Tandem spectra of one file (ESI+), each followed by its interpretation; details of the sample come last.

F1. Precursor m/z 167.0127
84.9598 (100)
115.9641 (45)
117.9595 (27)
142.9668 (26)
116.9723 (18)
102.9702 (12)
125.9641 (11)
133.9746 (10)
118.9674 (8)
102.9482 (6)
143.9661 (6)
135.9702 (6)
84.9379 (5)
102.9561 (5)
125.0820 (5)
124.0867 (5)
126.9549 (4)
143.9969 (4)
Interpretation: Likely inorganic or metal-containing ion. Observed at 7.2 min.

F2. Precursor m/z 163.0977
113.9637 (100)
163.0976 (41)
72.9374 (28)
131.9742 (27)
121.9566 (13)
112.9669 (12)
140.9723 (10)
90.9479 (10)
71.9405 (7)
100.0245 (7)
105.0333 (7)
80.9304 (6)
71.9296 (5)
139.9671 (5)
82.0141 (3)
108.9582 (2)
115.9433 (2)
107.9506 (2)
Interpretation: Tentative composition C8H11N4+. The call may need more than this one scan. Some main peaks are unassigned, so the spectrum may be mixed. Observed at 7.1 min.

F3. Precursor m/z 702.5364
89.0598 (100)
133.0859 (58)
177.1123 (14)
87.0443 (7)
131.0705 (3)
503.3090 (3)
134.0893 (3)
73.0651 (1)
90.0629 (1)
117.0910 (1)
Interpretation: Tentative composition C35H76NO12+. Observed at 7.3 min.
Chance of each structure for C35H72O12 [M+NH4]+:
- 0.41 CCCCCCCCCCCCCOCCOCCOCCOCCOCCOCCOCCOCCOCCOCCOCCO
- 0.59 not listed

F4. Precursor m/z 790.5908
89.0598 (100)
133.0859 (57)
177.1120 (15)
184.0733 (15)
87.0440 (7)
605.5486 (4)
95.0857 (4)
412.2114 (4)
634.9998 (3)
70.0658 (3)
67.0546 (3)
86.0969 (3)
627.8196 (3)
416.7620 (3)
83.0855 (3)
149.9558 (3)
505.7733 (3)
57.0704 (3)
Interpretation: By mass alone: 133.0859 C6H13O3+, 89.0598 C4H9O2+, 87.0440 C4H7O2+. No confident formula. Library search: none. Observed at 7.2 min.

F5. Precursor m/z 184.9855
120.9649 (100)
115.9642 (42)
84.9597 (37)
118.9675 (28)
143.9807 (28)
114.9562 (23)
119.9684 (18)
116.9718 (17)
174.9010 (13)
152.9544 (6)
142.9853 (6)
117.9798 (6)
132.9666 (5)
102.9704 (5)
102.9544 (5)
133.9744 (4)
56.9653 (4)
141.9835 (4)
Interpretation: Likely inorganic or metal-containing ion. Observed at 7.1 min.

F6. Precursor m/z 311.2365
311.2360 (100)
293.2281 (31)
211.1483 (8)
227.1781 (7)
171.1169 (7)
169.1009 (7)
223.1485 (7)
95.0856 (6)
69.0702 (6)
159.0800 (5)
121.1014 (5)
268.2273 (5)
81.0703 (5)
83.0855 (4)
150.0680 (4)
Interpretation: The ion is C22H31O+. Observed at 7.3 min.

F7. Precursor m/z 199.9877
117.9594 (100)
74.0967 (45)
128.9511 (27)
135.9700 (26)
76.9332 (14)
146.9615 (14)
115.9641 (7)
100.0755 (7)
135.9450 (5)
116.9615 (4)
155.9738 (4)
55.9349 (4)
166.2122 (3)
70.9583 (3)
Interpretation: Likely inorganic or metal-containing ion. Observed at 7.1 min.

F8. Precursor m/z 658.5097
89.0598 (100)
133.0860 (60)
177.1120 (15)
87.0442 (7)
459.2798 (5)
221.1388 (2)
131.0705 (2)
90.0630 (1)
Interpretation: Ion C33H72NO11+, likely [M+NH4]+ of C33H68O11; structure open. Likely class: Organooxygen compounds. Observed at 7.3 min.
Chance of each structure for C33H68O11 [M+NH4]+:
- 0.23 C13-Alcohol-10-ethoxylate, CCCCCCCCCCCCCOCCOCCOCCOCCOCCOCCOCCOCCOCCOCCO
- 0.20 CCCCCCCCCCCC(C)OCCOCCOCCOCCOCCOCCOCCOCCOCCOCCO
- 0.05 CC(C)CCCCCCCCCCOCCOCCOCCOCCOCCOCCOCCOCCOCCOCCO
- 0.52 not listed

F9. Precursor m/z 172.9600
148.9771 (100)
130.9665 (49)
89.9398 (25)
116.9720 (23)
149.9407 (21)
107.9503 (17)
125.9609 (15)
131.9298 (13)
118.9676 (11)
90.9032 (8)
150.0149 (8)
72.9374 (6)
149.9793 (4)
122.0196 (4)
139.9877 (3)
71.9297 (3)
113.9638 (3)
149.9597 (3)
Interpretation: Likely inorganic or metal-containing ion. Observed at 7.1 min.

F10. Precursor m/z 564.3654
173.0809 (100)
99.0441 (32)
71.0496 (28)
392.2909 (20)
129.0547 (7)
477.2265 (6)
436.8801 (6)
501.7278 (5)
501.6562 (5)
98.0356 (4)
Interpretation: Tentative composition C28H55NO8P+. Likely class: Glycerophospholipids. Observed at 7.4 min.

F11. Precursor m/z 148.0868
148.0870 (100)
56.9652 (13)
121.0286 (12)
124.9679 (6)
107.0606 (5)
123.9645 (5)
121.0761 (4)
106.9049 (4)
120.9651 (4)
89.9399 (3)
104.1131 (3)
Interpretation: Losses from the precursor: HCN to 121.0761. Tentative composition C8H10N3+. Observed at 7.4 min.

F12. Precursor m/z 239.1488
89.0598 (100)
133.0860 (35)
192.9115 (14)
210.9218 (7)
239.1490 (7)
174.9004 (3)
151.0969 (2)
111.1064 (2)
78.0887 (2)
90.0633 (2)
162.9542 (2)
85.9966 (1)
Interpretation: [M+H]+ of C10H22O6, probably pentaethylene glycol, OCCOCCOCCOCCOCCO. Observed at 7.4 min.
Chance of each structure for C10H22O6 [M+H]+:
- 0.87 pentaethylene glycol, OCCOCCOCCOCCOCCO
- 0.13 not listed

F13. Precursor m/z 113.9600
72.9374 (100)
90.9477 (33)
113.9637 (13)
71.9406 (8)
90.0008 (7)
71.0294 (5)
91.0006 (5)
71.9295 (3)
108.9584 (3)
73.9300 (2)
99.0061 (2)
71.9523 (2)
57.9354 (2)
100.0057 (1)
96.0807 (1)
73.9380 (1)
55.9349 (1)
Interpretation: Likely inorganic or metal-containing ion. Observed at 7.4 min.

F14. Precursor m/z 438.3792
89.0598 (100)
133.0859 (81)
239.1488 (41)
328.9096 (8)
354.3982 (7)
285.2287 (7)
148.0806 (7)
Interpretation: Ion C23H52NO6+, likely [M+NH4]+ of C23H48O6; structure open. Likely class: Organooxygen compounds. Observed at 7.4 min.
Chance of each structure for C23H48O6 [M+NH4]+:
- 0.13 2-[2-[2-[2-(2-tridecoxyethoxy)ethoxy]ethoxy]ethoxy]ethanol, CCCCCCCCCCCCCOCCOCCOCCOCCOCCO
- 0.08 CCCCCCCCCCCC(C)OCCOCCOCCOCCOCCO (in silico)
- 0.03 CCCCCCCC(CCCCC)OCCOCCOCCOCCOCCO
- 0.76 not listed

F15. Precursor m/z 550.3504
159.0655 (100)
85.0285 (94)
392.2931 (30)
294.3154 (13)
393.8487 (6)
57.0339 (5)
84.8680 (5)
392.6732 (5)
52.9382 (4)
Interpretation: Tentatively the lipid PE O-22:2;O (C27H52NO8P, [M+H]+). Observed at 7.3 min.

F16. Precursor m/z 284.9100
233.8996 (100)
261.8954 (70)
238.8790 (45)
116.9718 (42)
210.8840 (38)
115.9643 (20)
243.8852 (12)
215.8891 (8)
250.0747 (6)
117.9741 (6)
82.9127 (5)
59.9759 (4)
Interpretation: Likely inorganic or metal-containing ion. Observed at 7.5 min.

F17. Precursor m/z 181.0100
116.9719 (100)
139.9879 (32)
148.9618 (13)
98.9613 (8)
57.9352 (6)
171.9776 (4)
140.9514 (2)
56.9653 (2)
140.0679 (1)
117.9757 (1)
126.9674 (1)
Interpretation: Likely inorganic or metal-containing ion. Observed at 7.1 min.

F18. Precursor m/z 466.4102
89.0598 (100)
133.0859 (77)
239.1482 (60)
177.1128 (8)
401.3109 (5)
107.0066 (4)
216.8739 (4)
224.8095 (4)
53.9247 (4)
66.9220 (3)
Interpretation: Ion C25H56NO6+, likely [M+NH4]+ of C25H52O6; structure open. Observed at 7.4 min.
Chance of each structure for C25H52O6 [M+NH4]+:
- 0.29 CCCCCCCCCCCCCCCOCCOCCOCCOCCOCCO
- 0.06 CCCCCCCCCCCCCC(C)OCCOCCOCCOCCOCCO (in silico)
- 0.65 not listed

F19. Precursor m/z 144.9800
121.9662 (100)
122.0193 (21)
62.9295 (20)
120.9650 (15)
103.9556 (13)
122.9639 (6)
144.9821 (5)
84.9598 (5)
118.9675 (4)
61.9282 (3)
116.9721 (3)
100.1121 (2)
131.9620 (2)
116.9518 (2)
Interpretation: Likely inorganic or metal-containing ion. Observed at 7.1 min.

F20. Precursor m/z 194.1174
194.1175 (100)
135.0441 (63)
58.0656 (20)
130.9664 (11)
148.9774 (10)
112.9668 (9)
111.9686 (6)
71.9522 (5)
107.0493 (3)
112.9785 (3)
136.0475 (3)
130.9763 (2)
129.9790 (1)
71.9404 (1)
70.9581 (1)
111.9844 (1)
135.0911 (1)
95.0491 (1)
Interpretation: Losses from the precursor: C3H9N to 135.0441. The ion is C11H16NO2+. This scan alone may not settle the call. Observed at 7.3 min.
Chance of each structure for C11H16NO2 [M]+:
- 0.34 (4-carboxyphenyl)methyl-trimethylazanium, C[N+](C)(C)Cc1ccc(C(=O)O)cc1
- 0.66 not listed

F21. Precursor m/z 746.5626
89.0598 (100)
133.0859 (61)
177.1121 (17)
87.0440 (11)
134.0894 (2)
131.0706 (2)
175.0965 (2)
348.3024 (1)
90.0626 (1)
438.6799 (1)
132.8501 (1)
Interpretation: Ion C37H80NO13+, likely [M+NH4]+ of C37H76O13; structure open. Likely class: Organooxygen compounds. Observed at 7.2 min.
Chance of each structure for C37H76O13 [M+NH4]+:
- 0.46 CCCCCCCCCCCCCOCCOCCOCCOCCOCCOCCOCCOCCOCCOCCOCCOCCO
- 0.04 CC(C)CCCCCCCCCCOCCOCCOCCOCCOCCOCCOCCOCCOCCOCCOCCOCCO
- 0.50 not listed

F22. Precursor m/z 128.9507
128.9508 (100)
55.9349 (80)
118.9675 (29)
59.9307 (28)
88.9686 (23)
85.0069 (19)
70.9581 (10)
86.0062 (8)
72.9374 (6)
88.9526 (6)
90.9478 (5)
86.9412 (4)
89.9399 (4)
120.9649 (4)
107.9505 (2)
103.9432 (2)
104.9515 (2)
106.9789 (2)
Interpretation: Likely inorganic or metal-containing ion. Observed at 7.1 min.

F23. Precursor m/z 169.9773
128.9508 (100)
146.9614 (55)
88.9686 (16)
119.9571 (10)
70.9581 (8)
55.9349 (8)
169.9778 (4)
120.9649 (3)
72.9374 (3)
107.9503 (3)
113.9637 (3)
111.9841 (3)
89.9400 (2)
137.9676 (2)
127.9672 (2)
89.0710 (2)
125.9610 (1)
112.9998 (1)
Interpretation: Likely inorganic or metal-containing ion. Observed at 7.5 min.

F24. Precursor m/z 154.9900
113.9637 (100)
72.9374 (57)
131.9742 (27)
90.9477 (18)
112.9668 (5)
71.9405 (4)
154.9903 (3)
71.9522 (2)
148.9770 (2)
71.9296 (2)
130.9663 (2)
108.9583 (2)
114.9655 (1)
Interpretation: Likely inorganic or metal-containing ion. Observed at 7.5 min.

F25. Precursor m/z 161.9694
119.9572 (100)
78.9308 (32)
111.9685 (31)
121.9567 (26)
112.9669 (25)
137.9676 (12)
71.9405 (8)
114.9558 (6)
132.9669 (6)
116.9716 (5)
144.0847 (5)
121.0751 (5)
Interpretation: Likely inorganic or metal-containing ion. Observed at 7.3 min.

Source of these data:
Sample origin: Mus musculus
Mass spectrometer: Q Exactive
Preparation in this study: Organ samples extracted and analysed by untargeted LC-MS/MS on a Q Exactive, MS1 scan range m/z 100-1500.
This injection: sex: female; material: brain
Study: ABX 3D Mouse Plates 22-28
